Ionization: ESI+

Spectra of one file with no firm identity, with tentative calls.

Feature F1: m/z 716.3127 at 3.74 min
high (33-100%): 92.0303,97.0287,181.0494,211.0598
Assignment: Tentative composition C33H50NO16+. This ion alone may not settle the call.
Peaks:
- m/z 211.0598 C10H11O5+
- m/z 181.0494 C9H9O4+
- m/z 97.0287 C5H5O2+

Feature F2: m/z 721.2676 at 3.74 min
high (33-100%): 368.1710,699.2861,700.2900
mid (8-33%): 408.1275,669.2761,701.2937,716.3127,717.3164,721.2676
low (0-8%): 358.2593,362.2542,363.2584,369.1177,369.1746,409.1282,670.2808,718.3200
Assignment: Tentative composition C33H46NaO16+. This ion alone may not settle the call. Some main peaks are unassigned, so the spectrum may be mixed.

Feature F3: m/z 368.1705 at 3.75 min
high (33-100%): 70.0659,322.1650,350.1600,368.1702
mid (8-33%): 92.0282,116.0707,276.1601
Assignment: Tentative composition C18H26NO7+.
Peaks:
- m/z 368.1702 precursor
- m/z 350.1600 C18H24NO6+
- m/z 322.1650 C17H24NO5+
- m/z 276.1601 C16H22NO3+
- m/z 116.0707 C5H10NO2+
- m/z 70.0659 C4H8N+
